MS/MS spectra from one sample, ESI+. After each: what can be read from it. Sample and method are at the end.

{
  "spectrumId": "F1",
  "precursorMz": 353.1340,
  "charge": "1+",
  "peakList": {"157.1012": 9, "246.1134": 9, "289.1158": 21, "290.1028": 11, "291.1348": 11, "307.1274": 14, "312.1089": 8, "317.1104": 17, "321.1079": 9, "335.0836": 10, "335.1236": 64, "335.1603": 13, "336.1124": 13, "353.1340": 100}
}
Ion formula probably C16H21N2O7+. (p = 0.60). It comes off at 2.5 min.
Peak formulas, by exact mass: 353.1340 = C16H21N2O7+ (precursor); 335.1236 = C16H19N2O6+ loss of H2O; 321.1079 = C15H17N2O6+ loss of CH4O; 312.1089 = C14H18NO7+ loss of C2H3N; 291.1348 = C15H19N2O4+ loss of CH2O3; 290.1028 = C15H16NO5+ loss of CH5NO2; 289.1158 = C12H19NO7+•; 246.1134 = C14H16NO3+ loss of C2H5NO4; 157.1012 = C12H13+ loss of C4H8N2O7

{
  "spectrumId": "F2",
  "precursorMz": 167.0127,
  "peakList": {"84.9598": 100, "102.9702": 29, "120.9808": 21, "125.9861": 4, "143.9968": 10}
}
Reads as inorganic or metal-containing ion. (p = 0.80). It comes off at 2.5 min.

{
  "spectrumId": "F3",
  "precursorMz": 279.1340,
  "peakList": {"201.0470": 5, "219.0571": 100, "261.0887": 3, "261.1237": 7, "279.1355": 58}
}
The ion is C14H19N2O4+. A better scan would help confirm this. It comes off at 2.3 min.

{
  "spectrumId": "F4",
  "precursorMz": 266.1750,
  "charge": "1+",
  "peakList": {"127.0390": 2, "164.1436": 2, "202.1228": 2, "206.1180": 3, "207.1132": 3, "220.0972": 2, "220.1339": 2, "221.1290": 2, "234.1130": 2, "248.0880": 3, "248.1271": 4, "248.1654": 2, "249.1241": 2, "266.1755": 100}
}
The ion is C15H24NO3+. A better scan would help confirm this. It comes off at 2.3 min.

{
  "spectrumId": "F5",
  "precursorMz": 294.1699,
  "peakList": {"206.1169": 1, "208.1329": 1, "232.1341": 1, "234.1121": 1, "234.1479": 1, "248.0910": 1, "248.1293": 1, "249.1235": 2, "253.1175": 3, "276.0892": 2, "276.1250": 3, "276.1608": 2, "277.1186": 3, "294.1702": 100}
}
The ion is C16H24NO4+. A better scan would help confirm this. It comes off at 2.4 min.

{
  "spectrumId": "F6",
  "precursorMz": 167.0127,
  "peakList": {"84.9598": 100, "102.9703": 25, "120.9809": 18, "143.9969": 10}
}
Reads as inorganic or metal-containing ion. (p = 0.80). It comes off at 2.4 min.

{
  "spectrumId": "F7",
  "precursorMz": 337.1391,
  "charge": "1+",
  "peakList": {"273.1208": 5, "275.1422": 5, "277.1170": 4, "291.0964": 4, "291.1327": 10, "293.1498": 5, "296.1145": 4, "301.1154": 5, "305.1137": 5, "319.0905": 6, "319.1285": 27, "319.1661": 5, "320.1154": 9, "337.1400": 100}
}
The ion is C16H21N2O6+. It comes off at 2.5 min.

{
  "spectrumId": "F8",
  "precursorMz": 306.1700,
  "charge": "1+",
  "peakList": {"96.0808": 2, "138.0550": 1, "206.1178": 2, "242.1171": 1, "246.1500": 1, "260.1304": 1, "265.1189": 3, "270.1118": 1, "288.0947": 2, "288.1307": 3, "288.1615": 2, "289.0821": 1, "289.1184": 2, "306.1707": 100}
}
Ion formula probably C17H24NO4+. It comes off at 2.3 min.

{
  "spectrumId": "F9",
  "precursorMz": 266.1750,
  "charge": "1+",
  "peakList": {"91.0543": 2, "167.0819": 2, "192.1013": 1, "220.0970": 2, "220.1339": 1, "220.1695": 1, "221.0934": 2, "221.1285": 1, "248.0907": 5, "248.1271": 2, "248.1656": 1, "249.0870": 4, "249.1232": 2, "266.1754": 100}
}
The ion is C15H24NO3+. It comes off at 2.5 min.

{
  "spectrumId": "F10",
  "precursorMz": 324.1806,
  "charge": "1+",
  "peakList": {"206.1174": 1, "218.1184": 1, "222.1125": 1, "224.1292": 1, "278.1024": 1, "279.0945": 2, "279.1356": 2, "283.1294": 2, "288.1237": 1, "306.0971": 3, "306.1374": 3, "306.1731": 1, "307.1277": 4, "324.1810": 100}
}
Ion formula probably C17H26NO5+. A better scan would help confirm this. It comes off at 2.3 min.

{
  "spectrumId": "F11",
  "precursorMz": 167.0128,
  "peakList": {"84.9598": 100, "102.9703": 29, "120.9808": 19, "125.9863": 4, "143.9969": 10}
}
Reads as inorganic or metal-containing ion. (p = 0.80). It comes off at 2.3 min.

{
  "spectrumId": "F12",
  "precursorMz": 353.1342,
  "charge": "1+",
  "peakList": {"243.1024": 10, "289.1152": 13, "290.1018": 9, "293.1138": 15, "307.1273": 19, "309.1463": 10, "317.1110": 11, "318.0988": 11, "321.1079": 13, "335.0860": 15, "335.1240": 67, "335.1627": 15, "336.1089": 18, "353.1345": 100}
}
Ion formula probably C16H21N2O7+. (p = 0.88). It comes off at 2.3 min.
Peak formulas, by exact mass: 353.1345 = C16H21N2O7+ (precursor); 336.1089 = C16H18NO7+ loss of NH3; 335.1240 = C16H19N2O6+ loss of H2O; 321.1079 = C15H17N2O6+ loss of CH4O; 293.1138 = C14H17N2O5+ loss of C2H4O2; 290.1018 = C15H16NO5+ loss of CH5NO2; 289.1152 = C12H19NO7+•; 243.1024 = C15H15O3+ loss of CH6N2O4

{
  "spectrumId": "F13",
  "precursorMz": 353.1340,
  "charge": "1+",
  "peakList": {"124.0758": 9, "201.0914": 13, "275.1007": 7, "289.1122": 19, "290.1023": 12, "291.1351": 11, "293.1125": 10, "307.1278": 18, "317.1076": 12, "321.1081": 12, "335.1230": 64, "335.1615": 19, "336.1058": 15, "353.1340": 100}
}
Ion formula probably C16H21N2O7+. (p = 0.53). It comes off at 2.6 min.
Peak formulas, by exact mass: 353.1340 = C16H21N2O7+ (precursor); 335.1230 = C16H19N2O6+ loss of H2O; 321.1081 = C15H17N2O6+ loss of CH4O; 293.1125 = C14H17N2O5+ loss of C2H4O2; 290.1023 = C15H16NO5+ loss of CH5NO2; 275.1007 = C11H17NO7+•; 201.0914 = C13H13O2+ loss of C3H8N2O5; 124.0758 = C7H10NO+

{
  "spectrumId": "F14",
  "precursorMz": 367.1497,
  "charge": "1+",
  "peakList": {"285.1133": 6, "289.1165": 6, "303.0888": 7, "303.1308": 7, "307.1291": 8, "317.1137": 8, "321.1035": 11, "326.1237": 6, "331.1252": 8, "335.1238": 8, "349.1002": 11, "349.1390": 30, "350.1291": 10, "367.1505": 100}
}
The ion is C17H23N2O7+. A better scan would help confirm this. (p = 0.92). It comes off at 2.5 min.
Peak formulas, by exact mass: 367.1505 = C17H23N2O7+ (precursor); 349.1390 = C17H21N2O6+ loss of H2O; 335.1238 = C16H19N2O6+ loss of CH4O; 326.1237 = C15H20NO7+ loss of C2H3N; 317.1137 = C16H17N2O5+ loss of CH6O2; 307.1291 = C15H19N2O5+ loss of C2H4O2; 303.1308 = C13H21NO7+•; 289.1165 = C12H19NO7+•

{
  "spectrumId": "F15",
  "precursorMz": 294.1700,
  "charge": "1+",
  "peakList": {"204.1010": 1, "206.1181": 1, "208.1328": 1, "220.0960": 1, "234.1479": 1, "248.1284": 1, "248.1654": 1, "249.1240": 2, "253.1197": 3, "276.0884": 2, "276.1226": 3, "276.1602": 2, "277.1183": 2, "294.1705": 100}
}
Ion formula probably C16H24NO4+. A better scan would help confirm this. (p = 0.80). It comes off at 2.3 min.
Peak formulas, by exact mass: 294.1705 = C16H24NO4+ (precursor); 276.1602 = C16H22NO3+ loss of H2O; 248.1654 = C15H22NO2+ loss of CH2O2; 248.1284 = C14H18NO3+ loss of C2H6O; 220.0960 = C12H14NO3+ loss of C4H10O; 208.1328 = C12H18NO2+ loss of C4H6O2; 206.1181 = C12H16NO2+ loss of C4H8O2

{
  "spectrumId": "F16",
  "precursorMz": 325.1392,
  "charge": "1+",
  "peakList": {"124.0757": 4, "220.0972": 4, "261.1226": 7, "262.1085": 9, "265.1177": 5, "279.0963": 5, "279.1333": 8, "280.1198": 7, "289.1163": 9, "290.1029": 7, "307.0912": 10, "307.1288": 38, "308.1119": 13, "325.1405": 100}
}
Ion C15H21N2O6+, likely [M+H]+ of C15H20N2O6; structure open. (p = 0.72). It comes off at 2.3 min.
Peak formulas, by exact mass: 325.1405 = C15H21N2O6+ (precursor); 307.1288 = C15H19N2O5+ loss of H2O; 290.1029 = C15H16NO5+ loss of H2O + NH3; 279.1333 = C14H19N2O4+ loss of CH2O2; 265.1177 = C13H17N2O4+ loss of C2H4O2; 262.1085 = C14H16NO4+ loss of CH5NO2; 261.1226 = C14H17N2O3+ loss of CH2O2 + H2O; 220.0972 = C12H14NO3+ loss of C3H7NO3; 124.0757 = C7H10NO+

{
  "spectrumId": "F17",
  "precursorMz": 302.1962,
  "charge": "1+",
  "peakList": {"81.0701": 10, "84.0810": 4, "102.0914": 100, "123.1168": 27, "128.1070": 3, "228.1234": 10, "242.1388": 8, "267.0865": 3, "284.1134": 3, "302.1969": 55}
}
Tentatively CC1(C)CC(OC(=O)CCC(=O)O)CC(C)(C)N1CCO (C15H27NO5, [M+H]+). (p = 0.63). It comes off at 2.4 min.
Chance of each structure for C15H27NO5 [M+H]+: CC1(C)CC(OC(=O)CCC(=O)O)CC(C)(C)N1CCO: 0.63; CC1(C)CC(O)CC(C)(C)N1CCOC(=O)CCC(=O)O: 0.05; CCON1C(C)(C)CC(OC(=O)CCC(=O)O)CC1(C)C: 0.04; CC(O)N1C(C)(C)CC(OC(=O)CCC(=O)O)CC1(C)C: 0.03; something else: 0.25
Peak formulas, by exact mass: 302.1969 = C15H28NO5+ (precursor); 242.1388 = C12H20NO4+ loss of C3H8O; 228.1234 = C11H18NO4+ loss of C4H10O; 123.1168 = C9H15+ loss of C6H13NO5; 102.0914 = C5H12NO+; 84.0810 = C5H10N+; 81.0701 = C6H9+

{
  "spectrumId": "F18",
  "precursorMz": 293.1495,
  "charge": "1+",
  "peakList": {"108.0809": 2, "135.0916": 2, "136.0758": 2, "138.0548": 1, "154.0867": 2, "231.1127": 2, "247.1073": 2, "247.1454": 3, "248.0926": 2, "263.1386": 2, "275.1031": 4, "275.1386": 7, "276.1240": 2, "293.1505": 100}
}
Ion C15H21N2O4+, likely [M+H]+ of C15H20N2O4; structure open. (p = 0.72). It comes off at 2.5 min.
Peak formulas, by exact mass: 293.1505 = C15H21N2O4+ (precursor); 276.1240 = C15H18NO4+ loss of NH3; 275.1386 = C15H19N2O3+ loss of H2O; 263.1386 = C14H19N2O3+ loss of CH2O; 248.0926 = C13H14NO4+ loss of C2H7N; 247.1073 = C13H15N2O3+ loss of C2H6O; 231.1127 = C13H15N2O2+ loss of C2H6O2; 154.0867 = C8H12NO2+ loss of C7H9NO2; 138.0548 = C7H8NO2+ loss of C8H13NO2; 136.0758 = C8H10NO+ loss of C7H11NO3; 135.0916 = C8H11N2+ loss of C7H10O4; 108.0809 = C7H10N+ loss of C8H11NO4

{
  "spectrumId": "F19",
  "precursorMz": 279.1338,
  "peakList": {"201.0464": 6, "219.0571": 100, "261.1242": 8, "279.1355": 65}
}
The ion is C14H19N2O4+. A better scan would help confirm this. It comes off at 2.4 min.

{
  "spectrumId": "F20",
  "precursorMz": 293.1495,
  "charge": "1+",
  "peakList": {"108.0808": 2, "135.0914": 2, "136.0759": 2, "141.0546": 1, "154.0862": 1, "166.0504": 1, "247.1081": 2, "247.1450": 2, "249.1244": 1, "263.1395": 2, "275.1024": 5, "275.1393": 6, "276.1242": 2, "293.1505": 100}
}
Ion formula probably C15H21N2O4+. (p = 0.90). It comes off at 2.4 min.
Chance of each structure for C15H20N2O4 [M+H]+: Epiderstatin, CC1CC(C)C(O)=NC1=CC(=O)CC1CC(=O)N=C(O)C1: 0.10; CC1=C(N2CC(O)C3(CC4CCC(C3)N4)C2=O)COC1=O: 0.03; something else: 0.87
Peak formulas, by exact mass: 293.1505 = C15H21N2O4+ (precursor); 275.1393 = C15H19N2O3+ loss of H2O; 263.1395 = C14H19N2O3+ loss of CH2O; 249.1244 = C13H17N2O3+ loss of C2H4O; 247.1450 = C14H19N2O2+ loss of CH2O2; 247.1081 = C13H15N2O3+ loss of C2H6O; 166.0504 = C8H8NO3+ loss of C7H13NO; 154.0862 = C8H12NO2+ loss of C7H9NO2; 141.0546 = C7H9O3+ loss of C8H12N2O; 136.0759 = C8H10NO+ loss of C7H11NO3; 135.0914 = C8H11N2+ loss of C7H10O4; 108.0808 = C7H10N+ loss of C8H11NO4

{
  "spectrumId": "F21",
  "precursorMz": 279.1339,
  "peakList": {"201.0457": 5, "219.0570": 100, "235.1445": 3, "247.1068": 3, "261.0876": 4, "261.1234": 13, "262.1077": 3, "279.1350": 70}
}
The ion is C14H19N2O4+. A better scan would help confirm this. It comes off at 2.6 min.

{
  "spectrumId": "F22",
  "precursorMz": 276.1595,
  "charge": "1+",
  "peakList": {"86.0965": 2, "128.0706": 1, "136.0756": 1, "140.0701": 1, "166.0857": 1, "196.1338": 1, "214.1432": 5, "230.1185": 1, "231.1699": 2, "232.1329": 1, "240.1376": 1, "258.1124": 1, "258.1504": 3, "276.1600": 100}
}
The ion is C16H22NO3+. (p = 0.97). It comes off at 2.3 min.
Chance of each structure for C16H21NO3 [M+H]+: Annotine, CC12CC34C5CCCN3CC=CC4(O)C1CC5OC2=O: 0.41; CC1CC(=O)C23CCCN4CCCC42C(=O)C(O)=C3C1: 0.13; CC1CC23C4=C(O)C(=O)C(C1O)C2CCCN3CC=C4: 0.06; CC1CN2C(=O)C3CCCC(=O)C4=C(O)C1CC2C43C: 0.03; something else: 0.37
Peak formulas, by exact mass: 276.1600 = C16H22NO3+ (precursor); 240.1376 = C16H18NO+ loss of 2 H2O; 232.1329 = C14H18NO2+ loss of C2H4O; 230.1185 = C14H16NO2+ loss of C2H6O; 196.1338 = C11H18NO2+ loss of C5H4O; 166.0857 = C9H12NO2+ loss of C7H10O; 140.0701 = C7H10NO2+ loss of C9H12O; 136.0756 = C8H10NO+ loss of C8H12O2; 128.0706 = C6H10NO2+ loss of C10H12O; 86.0965 = C5H12N+ loss of C11H10O3

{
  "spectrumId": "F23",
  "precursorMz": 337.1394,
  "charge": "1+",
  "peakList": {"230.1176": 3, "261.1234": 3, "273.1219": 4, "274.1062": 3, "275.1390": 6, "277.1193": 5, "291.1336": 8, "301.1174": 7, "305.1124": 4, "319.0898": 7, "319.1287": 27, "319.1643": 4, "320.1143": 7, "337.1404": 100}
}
Ion C16H21N2O6+, likely [M+H]+ of C16H20N2O6; structure open. (p = 0.75). It comes off at 2.2 min.
Peak formulas, by exact mass: 337.1404 = C16H21N2O6+ (precursor); 319.1287 = C16H19N2O5+ loss of H2O; 305.1124 = C15H17N2O5+ loss of CH4O; 291.1336 = C15H19N2O4+ loss of CH2O2; 277.1193 = C14H17N2O4+ loss of C2H4O2; 275.1390 = C15H19N2O3+ loss of CH2O3; 261.1234 = C14H17N2O3+ loss of C2H4O3; 230.1176 = C14H16NO2+ loss of C2H5NO4

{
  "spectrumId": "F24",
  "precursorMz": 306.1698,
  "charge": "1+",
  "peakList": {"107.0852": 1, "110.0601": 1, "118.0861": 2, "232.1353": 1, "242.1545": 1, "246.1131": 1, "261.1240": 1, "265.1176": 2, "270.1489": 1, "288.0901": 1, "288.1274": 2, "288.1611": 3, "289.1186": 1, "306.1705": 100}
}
The ion is C17H24NO4+. It comes off at 2.5 min.

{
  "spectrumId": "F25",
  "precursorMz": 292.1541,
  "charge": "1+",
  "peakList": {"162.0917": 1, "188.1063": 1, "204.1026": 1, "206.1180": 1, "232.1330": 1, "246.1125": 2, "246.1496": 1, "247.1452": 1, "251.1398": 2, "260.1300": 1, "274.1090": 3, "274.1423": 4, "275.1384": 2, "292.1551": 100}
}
Ion C16H22NO4+, likely [M+H]+ of C16H21NO4; structure open. (p = 0.83). It comes off at 2.6 min.
Chance of each structure for C16H21NO4 [M+H]+: 4-cyano-4-(3,4-dimethoxyphenyl)-5-methylhexanoic acid, COc1ccc(C(C#N)(CCC(=O)O)C(C)C)cc1OC: 0.14; something else: 0.86
Peak formulas, by exact mass: 292.1551 = C16H22NO4+ (precursor); 246.1496 = C15H20NO2+ loss of CH2O2; 246.1125 = C14H16NO3+ loss of C2H6O; 232.1330 = C14H18NO2+ loss of C2H4O2; 206.1180 = C12H16NO2+ loss of C4H6O2; 204.1026 = C12H14NO2+ loss of C4H8O2; 188.1063 = C12H14NO+ loss of C4H8O3; 162.0917 = C10H12NO+ loss of C6H10O3

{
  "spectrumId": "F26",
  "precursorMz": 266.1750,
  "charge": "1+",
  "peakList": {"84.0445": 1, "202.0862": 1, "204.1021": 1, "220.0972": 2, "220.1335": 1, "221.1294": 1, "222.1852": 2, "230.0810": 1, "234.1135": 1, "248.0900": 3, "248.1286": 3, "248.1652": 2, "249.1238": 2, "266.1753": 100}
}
The ion is C15H24NO3+. It comes off at 2.4 min.

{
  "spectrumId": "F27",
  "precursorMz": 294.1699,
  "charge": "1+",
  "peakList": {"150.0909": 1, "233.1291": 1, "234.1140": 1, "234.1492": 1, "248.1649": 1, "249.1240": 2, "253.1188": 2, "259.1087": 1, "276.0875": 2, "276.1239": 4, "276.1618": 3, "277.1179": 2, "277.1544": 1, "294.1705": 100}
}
Ion formula probably C16H24NO4+. It comes off at 2.6 min.

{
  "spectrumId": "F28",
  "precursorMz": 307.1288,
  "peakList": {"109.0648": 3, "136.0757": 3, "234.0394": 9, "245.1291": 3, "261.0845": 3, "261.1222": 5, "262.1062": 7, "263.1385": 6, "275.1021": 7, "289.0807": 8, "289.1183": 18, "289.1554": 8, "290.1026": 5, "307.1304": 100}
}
Ion formula probably C15H19N2O5+. (p = 0.88). It comes off at 2.5 min.
Peak formulas, by exact mass: 307.1304 = C15H19N2O5+ (precursor); 290.1026 = C15H16NO5+ loss of NH3; 289.1183 = C15H17N2O4+ loss of H2O; 275.1021 = C14H15N2O4+ loss of CH4O; 263.1385 = C14H19N2O3+ loss of CO2; 245.1291 = C14H17N2O2+ loss of CH2O3; 234.0394 = C11H8NO5+ loss of C4H11N; 136.0757 = C8H10NO+ loss of C7H9NO4; 109.0648 = C7H9O+ loss of C8H10N2O4

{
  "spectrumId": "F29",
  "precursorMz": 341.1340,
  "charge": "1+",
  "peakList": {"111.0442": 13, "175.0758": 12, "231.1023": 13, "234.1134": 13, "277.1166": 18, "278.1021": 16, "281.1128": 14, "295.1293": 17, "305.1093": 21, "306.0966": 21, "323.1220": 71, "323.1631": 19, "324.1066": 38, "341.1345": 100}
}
The ion is C15H21N2O7+. (p = 0.95). It comes off at 2.5 min.
Peak formulas, by exact mass: 341.1345 = C15H21N2O7+ (precursor); 306.0966 = C15H16NO6+ loss of H2O + NH3; 295.1293 = C14H19N2O5+ loss of CH2O2; 281.1128 = C13H17N2O5+ loss of C2H4O2; 278.1021 = C14H16NO5+ loss of CH5NO2; 234.1134 = C13H16NO3+ loss of C2H5NO4; 231.1023 = C14H15O3+ loss of CH6N2O4; 175.0758 = C11H11O2+ loss of C4H10N2O5; 111.0442 = C6H7O2+

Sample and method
Source given for the study: environmental samples
Acquired on: Q Exactive
Extract: solid phase extraction (PPL), methanol
Method: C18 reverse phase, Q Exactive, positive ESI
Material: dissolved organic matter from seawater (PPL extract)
Data set: Lab ETNP 2017 and 2018
Keywords: DOM, marine metabolomes
